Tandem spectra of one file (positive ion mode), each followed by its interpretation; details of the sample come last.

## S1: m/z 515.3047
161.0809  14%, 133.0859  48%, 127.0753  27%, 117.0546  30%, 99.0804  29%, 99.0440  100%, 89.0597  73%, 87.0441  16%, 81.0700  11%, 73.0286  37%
Fragments with one fitting formula: 117.0546 C5H9O3+, 99.0804 C6H11O+, 99.0440 C5H7O2+, 89.0597 C4H9O2+, 87.0441 C4H7O2+, 81.0700 C6H9+, 73.0286 C3H5O2+. Tentative formulas, best first: C23H47O12+ (score 0.42, explains 98%). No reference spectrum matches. Elutes at 2.4 min.

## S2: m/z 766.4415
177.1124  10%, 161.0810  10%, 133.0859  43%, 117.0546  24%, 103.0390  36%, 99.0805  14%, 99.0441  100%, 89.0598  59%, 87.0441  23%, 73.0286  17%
Fragments with one fitting formula: 117.0546 C5H9O3+, 103.0390 C4H7O3+, 99.0805 C6H11O+, 99.0441 C5H7O2+, 89.0598 C4H9O2+, 87.0441 C4H7O2+, 73.0286 C3H5O2+. No formula scored well. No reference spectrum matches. Elutes at 2.7 min.

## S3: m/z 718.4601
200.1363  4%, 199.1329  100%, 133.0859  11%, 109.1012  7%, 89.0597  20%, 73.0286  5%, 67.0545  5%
C33H68NO15+; most likely C33H64O15 as [M+NH4]+. No structure assigned. Confidence 0.74. Elutes at 3.1 min.
Assigned peaks: 67.0545 C5H7+ | 73.0286 C3H5O2+ | 89.0597 C4H9O2+ | 109.1012 C8H13+ | 199.1329 C11H19O3+

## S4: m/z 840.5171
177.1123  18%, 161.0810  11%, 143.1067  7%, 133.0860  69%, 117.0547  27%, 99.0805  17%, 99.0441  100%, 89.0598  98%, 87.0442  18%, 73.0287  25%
Fragments with one fitting formula: 143.1067 C8H15O2+, 117.0547 C5H9O3+, 99.0805 C6H11O+, 99.0441 C5H7O2+, 89.0598 C4H9O2+, 87.0442 C4H7O2+, 73.0287 C3H5O2+. No formula scored well. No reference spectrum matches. Elutes at 2.7 min.

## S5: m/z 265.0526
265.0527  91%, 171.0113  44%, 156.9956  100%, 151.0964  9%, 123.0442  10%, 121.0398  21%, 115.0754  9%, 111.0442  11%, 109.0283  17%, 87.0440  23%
Tentative formulas, best first: C13H13O4S+ (score 0.69, explains 74%). Top candidate: [M+H]+ of C13H12O4S. If C13H13O4S+: fragments: 171.0113 C7H7O3S+, 156.9956 C6H5O3S+, 123.0442 C7H7O2+, 111.0442 C6H7O2+, 109.0283 C6H5O2+, 87.0440 C4H7O2+. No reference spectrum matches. Elutes at 3.0 min.

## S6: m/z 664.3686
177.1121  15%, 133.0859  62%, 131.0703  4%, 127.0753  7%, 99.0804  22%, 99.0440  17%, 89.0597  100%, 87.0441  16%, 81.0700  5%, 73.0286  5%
Tentative formulas, best first: C35H54NO11+ (score 0.62, explains 97%). Top candidate: [M+NH4]+ of C35H50O11. If C35H54NO11+: fragment formulas: 177.1121 C8H17O4+, 131.0703 C6H11O3+, 127.0753 C7H11O2+, 99.0804 C6H11O+, 99.0440 C5H7O2+, 89.0597 C4H9O2+, 87.0441 C4H7O2+, 81.0700 C6H9+, 73.0286 C3H5O2+. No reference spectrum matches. Elutes at 2.4 min.

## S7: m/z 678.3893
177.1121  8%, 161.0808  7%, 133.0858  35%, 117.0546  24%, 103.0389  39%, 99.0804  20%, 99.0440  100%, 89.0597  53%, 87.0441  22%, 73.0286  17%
Fragments with one fitting formula: 117.0546 C5H9O3+, 103.0389 C4H7O3+, 89.0597 C4H9O2+, 87.0441 C4H7O2+, 73.0286 C3H5O2+. Tentative formulas, best first: C29H60NO16+ (score 0.25, explains 100%). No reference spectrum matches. Elutes at 2.6 min.

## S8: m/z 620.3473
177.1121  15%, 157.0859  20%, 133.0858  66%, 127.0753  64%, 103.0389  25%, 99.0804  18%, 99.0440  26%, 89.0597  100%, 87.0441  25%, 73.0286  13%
Ion formula probably C26H54NO15+. The call may need more than this one scan. Confidence 0.54. Elutes at 2.4 min.
Assigned peaks: 73.0286 C3H5O2+ | 87.0441 C4H7O2+ | 89.0597 C4H9O2+ | 99.0440 C5H7O2+ | 99.0804 C6H11O+ | 103.0389 C4H7O3+ | 127.0753 C7H11O2+ | 157.0859 C8H13O3+ | 177.1121 C8H17O4+
Possible structures for C26H50O15 [M+NH4]+ (probability): O=C(O)CCOCCOCCOCCOCCOCCOCCOCCOCCOCCOCCOCCC(=O)O (0.21) | something else (0.79)

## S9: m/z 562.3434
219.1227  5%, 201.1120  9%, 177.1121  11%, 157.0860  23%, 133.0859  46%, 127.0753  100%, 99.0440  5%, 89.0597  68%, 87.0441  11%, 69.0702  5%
C24H52NO13+; most likely C24H48O13 as [M+NH4]+. No structure assigned. Confidence 0.90. Elutes at 2.3 min.
Assigned peaks: 69.0702 C5H9+ | 87.0441 C4H7O2+ | 89.0597 C4H9O2+ | 99.0440 C5H7O2+ | 127.0753 C7H11O2+ | 157.0860 C8H13O3+ | 177.1121 C8H17O4+ | 201.1120 C10H17O4+ | 219.1227 C10H19O5+

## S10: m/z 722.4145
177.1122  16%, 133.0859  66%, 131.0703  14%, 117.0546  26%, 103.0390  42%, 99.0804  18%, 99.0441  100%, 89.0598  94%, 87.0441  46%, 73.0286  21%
Fragments with one fitting formula: 131.0703 C6H11O3+, 117.0546 C5H9O3+, 103.0390 C4H7O3+, 99.0804 C6H11O+, 99.0441 C5H7O2+, 89.0598 C4H9O2+, 87.0441 C4H7O2+, 73.0286 C3H5O2+. Tentative formulas, best first: C31H64NO17+ (score 0.21, explains 100%). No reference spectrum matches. Elutes at 2.6 min.

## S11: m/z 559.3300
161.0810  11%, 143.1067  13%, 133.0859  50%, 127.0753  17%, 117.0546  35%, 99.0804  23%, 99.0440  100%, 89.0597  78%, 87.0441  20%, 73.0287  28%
C25H51O13+; most likely C25H50O13 as [M+H]+. No structure assigned. Confidence 0.79. Elutes at 2.5 min.
Assigned peaks: 73.0287 C3H5O2+ | 87.0441 C4H7O2+ | 89.0597 C4H9O2+ | 99.0440 C5H7O2+ | 99.0804 C6H11O+ | 117.0546 C5H9O3+ | 127.0753 C7H11O2+ | 143.1067 C8H15O2+ | 161.0810 C7H13O4+

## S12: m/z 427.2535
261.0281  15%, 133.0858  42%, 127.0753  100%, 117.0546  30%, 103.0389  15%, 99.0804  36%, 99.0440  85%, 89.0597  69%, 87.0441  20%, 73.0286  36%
Tentative formulas, best first: C19H39O10+ (score 0.82, explains 93%). Top candidate: [M+H]+ of C19H38O10. If C19H39O10+: fragment formulas: 127.0753 C7H11O2+, 117.0546 C5H9O3+, 103.0389 C4H7O3+, 99.0804 C6H11O+, 99.0440 C5H7O2+, 89.0597 C4H9O2+, 87.0441 C4H7O2+, 73.0286 C3H5O2+. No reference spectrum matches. Elutes at 2.3 min.

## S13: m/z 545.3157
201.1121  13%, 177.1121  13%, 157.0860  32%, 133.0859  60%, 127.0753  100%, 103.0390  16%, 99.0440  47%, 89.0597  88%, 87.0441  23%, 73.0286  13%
Ion formula probably C24H49O13+. This ion alone may not settle the call. Confidence 0.62. Elutes at 2.3 min.
Assigned peaks: 73.0286 C3H5O2+ | 87.0441 C4H7O2+ | 89.0597 C4H9O2+ | 99.0440 C5H7O2+ | 103.0390 C4H7O3+ | 127.0753 C7H11O2+ | 157.0860 C8H13O3+ | 177.1121 C8H17O4+ | 201.1121 C10H17O4+

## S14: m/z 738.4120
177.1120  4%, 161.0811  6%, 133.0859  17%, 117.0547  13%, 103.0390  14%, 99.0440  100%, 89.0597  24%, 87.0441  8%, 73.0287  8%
Fragments with one fitting formula: 117.0547 C5H9O3+, 103.0390 C4H7O3+, 89.0597 C4H9O2+, 87.0441 C4H7O2+, 73.0287 C3H5O2+. Tentative formulas, best first: C31H64NO18+ (score 0.31, explains 97%). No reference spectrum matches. Elutes at 2.4 min.

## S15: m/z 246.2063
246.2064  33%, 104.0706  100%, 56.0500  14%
Composition C13H28NO3+; not identified further. A better scan would help confirm this. Confidence 0.93. Elutes at 2.8 min.

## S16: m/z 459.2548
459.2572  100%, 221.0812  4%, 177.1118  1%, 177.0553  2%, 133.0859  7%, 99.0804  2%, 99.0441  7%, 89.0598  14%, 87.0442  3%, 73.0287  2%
Fragments with one fitting formula: 99.0441 C5H7O2+, 89.0598 C4H9O2+, 87.0442 C4H7O2+, 73.0287 C3H5O2+. Tentative formulas, best first: C21H40NaO9+ (score 0.26, explains 100%). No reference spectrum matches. Elutes at 2.9 min.

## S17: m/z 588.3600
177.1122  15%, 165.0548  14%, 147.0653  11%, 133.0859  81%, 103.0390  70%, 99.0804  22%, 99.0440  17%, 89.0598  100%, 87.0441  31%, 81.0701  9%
Tentative formulas, best first: C26H54NO13+ (score 0.64, explains 97%). Top candidate: [M+NH4]+ of C26H50O13. If C26H54NO13+: peaks explained: 177.1122 C8H17O4+, 165.0548 C9H9O3+, 147.0653 C6H11O4+, 103.0390 C4H7O3+, 99.0804 C6H11O+, 99.0440 C5H7O2+, 89.0598 C4H9O2+, 87.0441 C4H7O2+, 81.0701 C6H9+. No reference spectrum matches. Elutes at 2.8 min.

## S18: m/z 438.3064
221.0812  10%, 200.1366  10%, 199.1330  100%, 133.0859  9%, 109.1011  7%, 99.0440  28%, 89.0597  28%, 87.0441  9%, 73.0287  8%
Tentative formulas, best first: C21H44NO8+ (score 0.62, explains 89%). Top candidate: [M+NH4]+ of C21H40O8. If C21H44NO8+: fragments: 221.0812 C12H13O4+, 199.1330 C11H19O3+, 109.1011 C8H13+, 99.0440 C5H7O2+, 89.0597 C4H9O2+, 87.0441 C4H7O2+, 73.0287 C3H5O2+. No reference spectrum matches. Elutes at 2.9 min.

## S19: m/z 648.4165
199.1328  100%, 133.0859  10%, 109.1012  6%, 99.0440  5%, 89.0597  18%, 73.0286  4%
C29H62NO14+; most likely C29H58O14 as [M+NH4]+. No structure assigned. A better scan would help confirm this. Confidence 0.88. Elutes at 3.1 min.
Assigned peaks: 73.0286 C3H5O2+ | 89.0597 C4H9O2+ | 99.0440 C5H7O2+ | 109.1012 C8H13+ | 199.1328 C11H19O3+
Possible structures for C29H58O14 [M+NH4]+ (probability): CCC(C)C(=O)OCCOCCOCCOCCOCCOCCOCCOCCOCCOCCOCCOCCO (0.15) | CC(C)CC(=O)OCCOCCOCCOCCOCCOCCOCCOCCOCCOCCOCCOCCO (in silico) (0.05) | CCCCC(=O)OCCOCCOCCOCCOCCOCCOCCOCCOCCOCCOCCOCCO (in silico) (0.04) | something else (0.76)

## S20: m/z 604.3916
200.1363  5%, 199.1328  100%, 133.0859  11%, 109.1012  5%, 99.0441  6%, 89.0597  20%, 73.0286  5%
Ion formula probably C27H58NO13+. A better scan would help confirm this. Confidence 0.60. Elutes at 3.0 min.
Assigned peaks: 73.0286 C3H5O2+ | 89.0597 C4H9O2+ | 99.0441 C5H7O2+ | 109.1012 C8H13+ | 199.1328 C11H19O3+
Possible structures for C27H54O13 [M+NH4]+ (probability): CCC(C)C(=O)OCCOCCOCCOCCOCCOCCOCCOCCOCCOCCOCCO (0.13) | CC(C)CC(=O)OCCOCCOCCOCCOCCOCCOCCOCCOCCOCCOCCO (in silico) (0.03) | CCCCC(=O)OCCOCCOCCOCCOCCOCCOCCOCCOCCOCCOCCO (in silico) (0.03) | something else (0.81)

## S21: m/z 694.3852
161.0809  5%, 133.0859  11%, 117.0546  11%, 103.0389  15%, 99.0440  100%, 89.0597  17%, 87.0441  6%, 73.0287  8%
Fragments with one fitting formula: 117.0546 C5H9O3+, 103.0389 C4H7O3+, 99.0440 C5H7O2+, 89.0597 C4H9O2+, 87.0441 C4H7O2+, 73.0287 C3H5O2+. Tentative formulas, best first: C29H60NO17+ (score 0.35, explains 97%). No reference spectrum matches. Elutes at 2.3 min.

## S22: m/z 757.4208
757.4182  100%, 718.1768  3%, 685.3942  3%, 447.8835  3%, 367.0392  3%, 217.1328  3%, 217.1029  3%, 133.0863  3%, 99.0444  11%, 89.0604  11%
C33H66NaO17+; most likely C33H66O17 as [M+Na]+. No structure assigned. This ion alone may not settle the call. Confidence 0.77. Elutes at 2.6 min.
Assigned peaks: 89.0604 C4H9O2+ | 99.0444 C5H7O2+ | 757.4182 C33H66NaO17+ precursor

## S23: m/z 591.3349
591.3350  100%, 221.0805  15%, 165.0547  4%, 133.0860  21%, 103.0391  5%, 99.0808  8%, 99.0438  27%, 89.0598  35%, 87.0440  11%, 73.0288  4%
Fragments with one fitting formula: 103.0391 C4H7O3+, 99.0808 C6H11O+, 89.0598 C4H9O2+, 87.0440 C4H7O2+, 73.0288 C3H5O2+. Tentative formulas, best first: C29H51O12+ (score 0.16, explains 78%). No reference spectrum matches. Elutes at 3.1 min.

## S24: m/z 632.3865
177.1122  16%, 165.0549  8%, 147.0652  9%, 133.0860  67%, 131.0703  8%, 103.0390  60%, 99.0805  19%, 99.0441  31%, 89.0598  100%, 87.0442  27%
Fragments with one fitting formula: 131.0703 C6H11O3+, 103.0390 C4H7O3+, 99.0805 C6H11O+, 99.0441 C5H7O2+, 89.0598 C4H9O2+, 87.0442 C4H7O2+. No formula scored well. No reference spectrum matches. Elutes at 2.8 min.

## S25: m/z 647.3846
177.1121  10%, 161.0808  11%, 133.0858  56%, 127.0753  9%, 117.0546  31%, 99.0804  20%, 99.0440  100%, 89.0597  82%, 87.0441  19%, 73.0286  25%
Ion formula probably C29H59O15+. This ion alone may not settle the call. Confidence 0.56. Elutes at 2.6 min.
Assigned peaks: 73.0286 C3H5O2+ | 87.0441 C4H7O2+ | 89.0597 C4H9O2+ | 99.0440 C5H7O2+ | 99.0804 C6H11O+ | 117.0546 C5H9O3+ | 127.0753 C7H11O2+ | 161.0808 C7H13O4+ | 177.1121 C8H17O4+

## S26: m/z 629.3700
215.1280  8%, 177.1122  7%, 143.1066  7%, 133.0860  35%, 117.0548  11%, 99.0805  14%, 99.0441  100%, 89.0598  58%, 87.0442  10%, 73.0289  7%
Ion formula probably C29H57O14+. Confidence 0.67. Elutes at 2.9 min.
Assigned peaks: 73.0289 C3H5O2+ | 87.0442 C4H7O2+ | 89.0598 C4H9O2+ | 99.0441 C5H7O2+ | 99.0805 C6H11O+ | 117.0548 C5H9O3+ | 143.1066 C8H15O2+ | 177.1122 C8H17O4+ | 215.1280 C11H19O4+

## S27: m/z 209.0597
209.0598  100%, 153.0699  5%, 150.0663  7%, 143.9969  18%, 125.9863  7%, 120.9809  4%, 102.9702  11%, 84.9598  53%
Likely calcium adduct ion: CaC8H13N2O2+. Confidence 0.55. Elutes at 3.0 min.

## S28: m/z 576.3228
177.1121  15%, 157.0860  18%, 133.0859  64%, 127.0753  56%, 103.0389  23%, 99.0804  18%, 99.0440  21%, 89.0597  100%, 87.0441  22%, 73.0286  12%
C24H50NO14+; most likely C24H46O14 as [M+NH4]+. No structure assigned. A better scan would help confirm this. Confidence 0.84. Elutes at 2.3 min.
Assigned peaks: 73.0286 C3H5O2+ | 87.0441 C4H7O2+ | 89.0597 C4H9O2+ | 99.0440 C5H7O2+ | 99.0804 C6H11O+ | 103.0389 C4H7O3+ | 127.0753 C7H11O2+ | 157.0860 C8H13O3+ | 177.1121 C8H17O4+
Possible structures for C24H46O14 [M+NH4]+ (probability): O=C(O)CCC(=O)OCCOCCOCCOCCOCCOCCOCCOCCOCCOCCO (in silico) (0.13) | something else (0.87)

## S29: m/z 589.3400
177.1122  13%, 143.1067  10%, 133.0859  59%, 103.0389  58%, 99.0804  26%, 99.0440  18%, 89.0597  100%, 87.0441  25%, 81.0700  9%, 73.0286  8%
C26H53O14+; most likely C26H52O14 as [M+H]+. No structure assigned. Confidence 0.83. Elutes at 2.4 min.
Assigned peaks: 73.0286 C3H5O2+ | 81.0700 C6H9+ | 87.0441 C4H7O2+ | 89.0597 C4H9O2+ | 99.0440 C5H7O2+ | 99.0804 C6H11O+ | 103.0389 C4H7O3+ | 143.1067 C8H15O2+ | 177.1122 C8H17O4+

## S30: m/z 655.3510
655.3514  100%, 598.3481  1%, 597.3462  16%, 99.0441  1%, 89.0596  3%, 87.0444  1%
C28H56NaO15+; most likely C28H56O15 as [M+Na]+. No structure assigned. This ion alone may not settle the call. Confidence 0.90. Elutes at 2.5 min.
Assigned peaks: 87.0444 C4H7O2+ | 89.0596 C4H9O2+ | 99.0441 C5H7O2+ | 655.3514 C28H56NaO15+ precursor

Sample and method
Source given for the study: environmental samples
Mass spectrometer: Q Exactive
Preparation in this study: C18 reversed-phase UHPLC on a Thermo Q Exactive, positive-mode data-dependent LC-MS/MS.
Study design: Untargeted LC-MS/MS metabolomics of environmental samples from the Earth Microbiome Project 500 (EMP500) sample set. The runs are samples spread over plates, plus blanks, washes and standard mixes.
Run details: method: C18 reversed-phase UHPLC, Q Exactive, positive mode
Study: EMP 500 Metabolomics
Repository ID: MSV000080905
